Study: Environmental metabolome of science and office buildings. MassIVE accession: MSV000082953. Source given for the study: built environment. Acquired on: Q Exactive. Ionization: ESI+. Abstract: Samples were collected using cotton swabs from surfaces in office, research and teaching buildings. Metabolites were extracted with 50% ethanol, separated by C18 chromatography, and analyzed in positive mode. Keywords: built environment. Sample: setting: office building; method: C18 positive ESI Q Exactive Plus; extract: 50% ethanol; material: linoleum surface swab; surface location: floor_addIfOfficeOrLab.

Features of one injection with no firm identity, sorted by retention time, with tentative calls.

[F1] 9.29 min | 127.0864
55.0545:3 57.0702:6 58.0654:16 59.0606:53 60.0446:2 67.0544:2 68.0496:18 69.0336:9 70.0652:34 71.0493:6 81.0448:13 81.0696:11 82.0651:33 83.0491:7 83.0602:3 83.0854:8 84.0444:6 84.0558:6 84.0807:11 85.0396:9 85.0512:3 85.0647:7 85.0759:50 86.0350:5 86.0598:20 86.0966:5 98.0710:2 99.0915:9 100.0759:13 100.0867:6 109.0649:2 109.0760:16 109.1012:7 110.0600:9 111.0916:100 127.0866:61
Likely formula C6H10N2O ([M+H]+, ion C6H11N2O+). Estimated probability 0.82.
Assigned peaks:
- m/z 57.0702 C4H9+
- m/z 58.0654 C3H8N+
- m/z 59.0606 C2H7N2+
- m/z 68.0496 C4H6N+
- m/z 69.0336 C4H5O+
- m/z 70.0652 C4H8N+
- m/z 71.0493 C4H7O+
- m/z 81.0448 C4H5N2+
- m/z 82.0651 C5H8N+
- m/z 83.0491 C5H7O+
- m/z 84.0444 C4H6NO+
- m/z 84.0807 C5H10N+
- m/z 85.0396 C3H5N2O+
- m/z 85.0647 C5H9O+
- m/z 85.0759 C4H9N2+
- m/z 86.0598 C4H8NO+
- m/z 99.0915 C5H11N2+
- m/z 100.0759 C5H10NO+
- m/z 109.0760 C6H9N2+
- m/z 110.0600 C6H8NO+
- m/z 127.0866 C6H11N2O+ (precursor)

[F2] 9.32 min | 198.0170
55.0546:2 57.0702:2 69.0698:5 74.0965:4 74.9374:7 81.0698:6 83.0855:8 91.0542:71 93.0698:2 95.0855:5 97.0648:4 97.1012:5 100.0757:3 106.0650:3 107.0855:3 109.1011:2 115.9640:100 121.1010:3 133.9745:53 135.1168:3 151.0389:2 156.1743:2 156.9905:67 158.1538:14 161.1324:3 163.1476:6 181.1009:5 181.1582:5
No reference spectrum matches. Formula: undetermined.

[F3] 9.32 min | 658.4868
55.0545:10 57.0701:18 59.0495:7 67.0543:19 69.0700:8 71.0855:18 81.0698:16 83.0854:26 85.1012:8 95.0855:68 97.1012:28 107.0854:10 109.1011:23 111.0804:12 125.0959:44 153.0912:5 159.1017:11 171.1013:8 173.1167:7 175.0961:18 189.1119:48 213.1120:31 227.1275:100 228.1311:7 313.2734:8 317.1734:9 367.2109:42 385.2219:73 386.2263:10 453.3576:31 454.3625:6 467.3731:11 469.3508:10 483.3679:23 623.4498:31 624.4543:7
Ion formula probably C36H68NO9+.
Assigned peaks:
- m/z 55.0545 C4H7+
- m/z 57.0701 C4H9+
- m/z 59.0495 C3H7O+
- m/z 67.0543 C5H7+
- m/z 69.0700 C5H9+
- m/z 71.0855 C5H11+
- m/z 81.0698 C6H9+
- m/z 83.0854 C6H11+
- m/z 85.1012 C6H13+
- m/z 95.0855 C7H11+
- m/z 97.1012 C7H13+
- m/z 107.0854 C8H11+
- m/z 109.1011 C8H13+
- m/z 111.0804 C7H11O+
- m/z 125.0959 C8H13O+
- m/z 153.0912 C9H13O2+
- m/z 159.1017 C8H15O3+
- m/z 171.1013 C9H15O3+
- m/z 173.1167 C9H17O3+
- m/z 175.0961 C8H15O4+
- m/z 189.1119 C9H17O4+
- m/z 213.1120 C11H17O4+
- m/z 227.1275 C12H19O4+
- m/z 313.2734 C19H37O3+
- m/z 317.1734 C19H25O4+
- m/z 385.2219 C20H33O7+
- m/z 453.3576 C27H49O5+
- m/z 467.3731 C28H51O5+
- m/z 469.3508 C27H49O6+
- m/z 483.3679 C28H51O6+
- m/z 623.4498 C36H63O8+

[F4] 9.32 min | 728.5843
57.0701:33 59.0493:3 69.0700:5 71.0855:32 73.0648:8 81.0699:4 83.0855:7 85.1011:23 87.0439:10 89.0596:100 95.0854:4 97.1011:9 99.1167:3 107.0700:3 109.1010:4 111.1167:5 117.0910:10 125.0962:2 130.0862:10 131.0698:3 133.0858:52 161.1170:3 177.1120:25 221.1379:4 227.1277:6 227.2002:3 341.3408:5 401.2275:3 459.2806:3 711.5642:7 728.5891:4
[M+NH4]+ of C38H78O11; a weak lead is CCCCCCCCCCCCCCCCCCOCCOCCOCCOCCOCCOCCOCCOCCOCCOCCO or something close to it. Class: Organooxygen compounds. Estimated probability 0.68.
Possible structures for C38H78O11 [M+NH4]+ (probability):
- CCCCCCCCCCCCCCCCCCOCCOCCOCCOCCOCCOCCOCCOCCOCCOCCO 68%
- none of these 32%
Assigned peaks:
- m/z 57.0701 C4H9+
- m/z 69.0700 C5H9+
- m/z 71.0855 C5H11+
- m/z 73.0648 C4H9O+
- m/z 81.0699 C6H9+
- m/z 83.0855 C6H11+
- m/z 85.1011 C6H13+
- m/z 87.0439 C4H7O2+
- m/z 95.0854 C7H11+
- m/z 97.1011 C7H13+
- m/z 111.1167 C8H15+
- m/z 117.0910 C6H13O2+
- m/z 227.1277 C12H19O4+
- m/z 341.3408 C22H45O2+
- m/z 728.5891 C38H82NO11+ (precursor)

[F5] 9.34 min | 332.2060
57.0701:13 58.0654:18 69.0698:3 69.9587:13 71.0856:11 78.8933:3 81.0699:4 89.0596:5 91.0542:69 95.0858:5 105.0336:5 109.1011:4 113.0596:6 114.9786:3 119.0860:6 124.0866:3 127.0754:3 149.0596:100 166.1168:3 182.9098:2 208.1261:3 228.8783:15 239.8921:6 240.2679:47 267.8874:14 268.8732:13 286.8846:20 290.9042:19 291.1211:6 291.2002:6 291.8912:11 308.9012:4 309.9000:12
Ion formula probably C16H30NO6+. This spectrum alone may not be enough to confirm it. Estimated probability 0.69.
Assigned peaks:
- m/z 57.0701 C4H9+
- m/z 58.0654 C3H8N+
- m/z 71.0856 C5H11+
- m/z 81.0699 C6H9+
- m/z 89.0596 C4H9O2+
- m/z 91.0542 C7H7+
- m/z 95.0858 C7H11+
- m/z 105.0336 C7H5O+
- m/z 109.1011 C8H13+
- m/z 113.0596 C6H9O2+
- m/z 119.0860 C9H11+
- m/z 149.0596 C9H9O2+

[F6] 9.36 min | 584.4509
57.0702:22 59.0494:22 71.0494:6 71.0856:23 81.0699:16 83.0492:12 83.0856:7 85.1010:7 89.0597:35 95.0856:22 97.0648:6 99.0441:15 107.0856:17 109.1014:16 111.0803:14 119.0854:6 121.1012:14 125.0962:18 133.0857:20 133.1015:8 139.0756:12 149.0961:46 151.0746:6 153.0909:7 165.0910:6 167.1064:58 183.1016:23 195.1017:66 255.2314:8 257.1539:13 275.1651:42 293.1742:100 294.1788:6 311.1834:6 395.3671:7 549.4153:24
Ion formula probably C33H62NO7+. Estimated probability 0.58.
Assigned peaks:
- m/z 57.0702 C4H9+
- m/z 59.0494 C3H7O+
- m/z 71.0494 C4H7O+
- m/z 71.0856 C5H11+
- m/z 81.0699 C6H9+
- m/z 83.0492 C5H7O+
- m/z 83.0856 C6H11+
- m/z 85.1010 C6H13+
- m/z 95.0856 C7H11+
- m/z 97.0648 C6H9O+
- m/z 99.0441 C5H7O2+
- m/z 107.0856 C8H11+
- m/z 109.1014 C8H13+
- m/z 111.0803 C7H11O+
- m/z 119.0854 C9H11+
- m/z 121.1012 C9H13+
- m/z 125.0962 C8H13O+
- m/z 133.1015 C10H13+
- m/z 139.0756 C8H11O2+
- m/z 149.0961 C10H13O+
- m/z 151.0746 C9H11O2+
- m/z 153.0909 C9H13O2+
- m/z 165.0910 C10H13O2+
- m/z 167.1064 C10H15O2+
- m/z 183.1016 C10H15O3+
- m/z 195.1017 C11H15O3+
- m/z 255.2314 C16H31O2+
- m/z 257.1539 C17H21O2+
- m/z 293.1742 C17H25O4+
- m/z 549.4153 C33H57O6+

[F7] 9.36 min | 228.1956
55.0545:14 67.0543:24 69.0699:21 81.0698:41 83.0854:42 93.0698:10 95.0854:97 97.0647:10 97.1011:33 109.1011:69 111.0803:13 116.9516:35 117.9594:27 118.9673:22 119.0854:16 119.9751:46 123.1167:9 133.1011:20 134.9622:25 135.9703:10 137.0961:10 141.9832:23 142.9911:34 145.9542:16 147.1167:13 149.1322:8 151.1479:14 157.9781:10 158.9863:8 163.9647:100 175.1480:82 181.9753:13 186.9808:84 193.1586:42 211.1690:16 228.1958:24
Composition C13H26NO2+; not identified further. Estimated probability 0.99.
Assigned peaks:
- m/z 55.0545 C4H7+
- m/z 67.0543 C5H7+
- m/z 69.0699 C5H9+
- m/z 81.0698 C6H9+
- m/z 83.0854 C6H11+
- m/z 93.0698 C7H9+
- m/z 95.0854 C7H11+
- m/z 97.0647 C6H9O+
- m/z 97.1011 C7H13+
- m/z 109.1011 C8H13+
- m/z 111.0803 C7H11O+
- m/z 119.0854 C9H11+
- m/z 123.1167 C9H15+
- m/z 133.1011 C10H13+
- m/z 147.1167 C11H15+
- m/z 149.1322 C11H17+
- m/z 151.1479 C11H19+
- m/z 175.1480 C13H19+
- m/z 193.1586 C13H21O+
- m/z 211.1690 C13H23O2+
- m/z 228.1958 C13H26NO2+ (precursor)

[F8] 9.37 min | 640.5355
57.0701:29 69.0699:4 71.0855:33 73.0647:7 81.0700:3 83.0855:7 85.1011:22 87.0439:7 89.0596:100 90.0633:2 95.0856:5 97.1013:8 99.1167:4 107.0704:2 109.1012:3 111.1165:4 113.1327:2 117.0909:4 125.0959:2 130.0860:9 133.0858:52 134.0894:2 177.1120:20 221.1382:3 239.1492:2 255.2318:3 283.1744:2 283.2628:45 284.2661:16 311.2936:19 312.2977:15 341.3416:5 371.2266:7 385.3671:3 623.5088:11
[M+NH4]+ of C34H70O9; a weak lead is CCCCCCCCCCCCCCCCCCOCCOCCOCCOCCOCCOCCOCCOCCO or something close to it. Class: Organooxygen compounds. Estimated probability 0.52.
Possible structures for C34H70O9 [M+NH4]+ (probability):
- CCCCCCCCCCCCCCCCCCOCCOCCOCCOCCOCCOCCOCCOCCO 37%
- none of these 63%
Assigned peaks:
- m/z 57.0701 C4H9+
- m/z 69.0699 C5H9+
- m/z 71.0855 C5H11+
- m/z 73.0647 C4H9O+
- m/z 83.0855 C6H11+
- m/z 85.1011 C6H13+
- m/z 87.0439 C4H7O2+
- m/z 95.0856 C7H11+
- m/z 97.1013 C7H13+
- m/z 99.1167 C7H15+
- m/z 111.1165 C8H15+
- m/z 117.0909 C6H13O2+
- m/z 283.2628 C18H35O2+
- m/z 311.2936 C20H39O2+
- m/z 341.3416 C22H45O2+
- m/z 371.2266 C16H35O9+
- m/z 623.5088 C34H71O9+

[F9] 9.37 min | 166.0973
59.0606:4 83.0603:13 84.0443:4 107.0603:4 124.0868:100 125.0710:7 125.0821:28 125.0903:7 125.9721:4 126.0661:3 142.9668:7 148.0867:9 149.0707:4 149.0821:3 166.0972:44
Likely formula C8H11N3O ([M+H]+, ion C8H12N3O+). Estimated probability 0.89.
Possible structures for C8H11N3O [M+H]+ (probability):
- N-(2,5-dimethylpyrimidin-4-yl)acetamide, CC(=O)Nc1nc(C)ncc1C (in silico) 9%
- CC(=O)Nc1cnc(C)nc1C (in silico) 4%
- CC(=O)Nc1nc(C)cnc1C (in silico) 4%
- none of these 83%
Assigned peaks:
- m/z 59.0606 C2H7N2+
- m/z 83.0603 C4H7N2+
- m/z 84.0443 C4H6NO+
- m/z 124.0868 C6H10N3+
- m/z 125.0710 C6H9N2O+
- m/z 148.0867 C8H10N3+
- m/z 166.0972 C8H12N3O+ (precursor)

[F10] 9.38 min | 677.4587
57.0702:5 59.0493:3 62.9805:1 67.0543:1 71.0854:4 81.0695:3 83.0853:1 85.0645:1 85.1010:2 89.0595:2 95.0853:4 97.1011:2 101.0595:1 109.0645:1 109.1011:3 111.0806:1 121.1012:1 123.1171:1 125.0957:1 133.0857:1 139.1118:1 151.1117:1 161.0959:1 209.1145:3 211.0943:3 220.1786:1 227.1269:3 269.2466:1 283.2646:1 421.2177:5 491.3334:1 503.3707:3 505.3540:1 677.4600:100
Ion formula probably C37H66NaO9+.
Assigned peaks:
- m/z 57.0702 C4H9+
- m/z 59.0493 C3H7O+
- m/z 67.0543 C5H7+
- m/z 71.0854 C5H11+
- m/z 81.0695 C6H9+
- m/z 83.0853 C6H11+
- m/z 85.0645 C5H9O+
- m/z 85.1010 C6H13+
- m/z 95.0853 C7H11+
- m/z 97.1011 C7H13+
- m/z 101.0595 C5H9O2+
- m/z 109.0645 C7H9O+
- m/z 109.1011 C8H13+
- m/z 111.0806 C7H11O+
- m/z 121.1012 C9H13+
- m/z 123.1171 C9H15+
- m/z 125.0957 C8H13O+
- m/z 139.1118 C9H15O+
- m/z 151.1117 C10H15O+
- m/z 161.0959 C11H13O+
- m/z 209.1145 C10H18NaO3+
- m/z 211.0943 C9H16NaO4+
- m/z 227.1269 C12H19O4+
- m/z 269.2466 C17H33O2+
- m/z 491.3334 C27H48NaO6+
- m/z 503.3707 C29H52NaO5+
- m/z 677.4600 C37H66NaO9+ (precursor)

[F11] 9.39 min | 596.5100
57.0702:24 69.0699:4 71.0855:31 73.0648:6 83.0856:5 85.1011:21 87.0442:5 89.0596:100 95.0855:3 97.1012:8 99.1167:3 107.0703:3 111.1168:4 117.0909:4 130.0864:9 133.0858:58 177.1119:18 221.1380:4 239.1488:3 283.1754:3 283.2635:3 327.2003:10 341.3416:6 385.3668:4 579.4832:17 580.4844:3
[M+NH4]+ of C32H66O8; a weak lead is CCCCCCCCCCCCCCCCCCOCCOCCOCCOCCOCCOCCOCCO or something close to it. Class: Organooxygen compounds. Estimated probability 0.51.
Possible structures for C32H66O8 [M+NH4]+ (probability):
- CCCCCCCCCCCCCCCCCCOCCOCCOCCOCCOCCOCCOCCO 51%
- none of these 49%
Assigned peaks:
- m/z 57.0702 C4H9+
- m/z 69.0699 C5H9+
- m/z 71.0855 C5H11+
- m/z 73.0648 C4H9O+
- m/z 83.0856 C6H11+
- m/z 85.1011 C6H13+
- m/z 87.0442 C4H7O2+
- m/z 97.1012 C7H13+
- m/z 111.1168 C8H15+
- m/z 117.0909 C6H13O2+
- m/z 327.2003 C14H31O8+
- m/z 579.4832 C32H67O8+

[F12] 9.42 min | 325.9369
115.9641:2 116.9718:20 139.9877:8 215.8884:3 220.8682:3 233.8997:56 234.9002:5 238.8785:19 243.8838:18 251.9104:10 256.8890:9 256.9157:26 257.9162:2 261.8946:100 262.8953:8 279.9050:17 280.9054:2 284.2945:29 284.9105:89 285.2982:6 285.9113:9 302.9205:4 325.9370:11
Likely inorganic or metal-containing ion. Estimated probability 0.80.

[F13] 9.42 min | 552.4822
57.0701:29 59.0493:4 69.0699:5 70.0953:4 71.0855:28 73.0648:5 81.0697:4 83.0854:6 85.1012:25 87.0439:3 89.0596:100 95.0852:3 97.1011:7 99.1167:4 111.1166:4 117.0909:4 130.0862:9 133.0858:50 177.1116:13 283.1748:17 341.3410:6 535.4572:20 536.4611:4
[M+NH4]+ of C30H62O7; a weak lead is CCCCCCCCCCCCCCCCCCOCCOCCOCCOCCOCCOCCO or something close to it. Class: Organooxygen compounds. Estimated probability 0.66.
Possible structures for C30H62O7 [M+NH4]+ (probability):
- CCCCCCCCCCCCCCCCCCOCCOCCOCCOCCOCCOCCO 66%
- none of these 34%
Assigned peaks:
- m/z 57.0701 C4H9+
- m/z 59.0493 C3H7O+
- m/z 69.0699 C5H9+
- m/z 71.0855 C5H11+
- m/z 73.0648 C4H9O+
- m/z 81.0697 C6H9+
- m/z 83.0854 C6H11+
- m/z 85.1012 C6H13+
- m/z 97.1011 C7H13+
- m/z 283.1748 C12H27O7+
- m/z 535.4572 C30H63O7+

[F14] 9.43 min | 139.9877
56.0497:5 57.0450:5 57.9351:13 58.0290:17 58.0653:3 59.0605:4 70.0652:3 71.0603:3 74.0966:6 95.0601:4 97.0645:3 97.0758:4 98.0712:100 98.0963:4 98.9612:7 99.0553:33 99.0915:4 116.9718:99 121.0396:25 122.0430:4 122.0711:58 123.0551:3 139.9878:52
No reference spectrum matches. Formula: undetermined.

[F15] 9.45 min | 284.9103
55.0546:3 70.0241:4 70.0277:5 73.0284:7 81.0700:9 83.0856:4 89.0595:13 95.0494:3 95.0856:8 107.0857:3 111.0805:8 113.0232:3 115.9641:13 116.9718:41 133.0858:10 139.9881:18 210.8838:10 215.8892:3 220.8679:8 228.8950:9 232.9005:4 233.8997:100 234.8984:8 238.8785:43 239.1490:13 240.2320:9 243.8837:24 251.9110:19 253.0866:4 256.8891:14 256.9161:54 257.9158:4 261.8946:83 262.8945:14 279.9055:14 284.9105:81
Likely inorganic or metal-containing ion. Estimated probability 0.80.

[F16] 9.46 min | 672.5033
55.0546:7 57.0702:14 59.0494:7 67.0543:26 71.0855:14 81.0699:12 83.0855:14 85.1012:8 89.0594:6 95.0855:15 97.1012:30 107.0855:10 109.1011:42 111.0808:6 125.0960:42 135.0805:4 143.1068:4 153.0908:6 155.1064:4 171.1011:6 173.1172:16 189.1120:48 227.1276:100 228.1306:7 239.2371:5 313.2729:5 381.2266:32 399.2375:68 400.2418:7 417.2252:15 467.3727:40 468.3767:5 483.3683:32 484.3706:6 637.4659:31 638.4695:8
Ion formula probably C37H70NO9+.
Assigned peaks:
- m/z 55.0546 C4H7+
- m/z 57.0702 C4H9+
- m/z 59.0494 C3H7O+
- m/z 67.0543 C5H7+
- m/z 71.0855 C5H11+
- m/z 81.0699 C6H9+
- m/z 83.0855 C6H11+
- m/z 85.1012 C6H13+
- m/z 95.0855 C7H11+
- m/z 97.1012 C7H13+
- m/z 107.0855 C8H11+
- m/z 109.1011 C8H13+
- m/z 111.0808 C7H11O+
- m/z 125.0960 C8H13O+
- m/z 135.0805 C9H11O+
- m/z 143.1068 C8H15O2+
- m/z 153.0908 C9H13O2+
- m/z 155.1064 C9H15O2+
- m/z 171.1011 C9H15O3+
- m/z 173.1172 C9H17O3+
- m/z 189.1120 C9H17O4+
- m/z 227.1276 C12H19O4+
- m/z 239.2371 C16H31O+
- m/z 313.2729 C19H37O3+
- m/z 399.2375 C21H35O7+
- m/z 467.3727 C28H51O5+
- m/z 483.3683 C28H51O6+
- m/z 637.4659 C37H65O8+
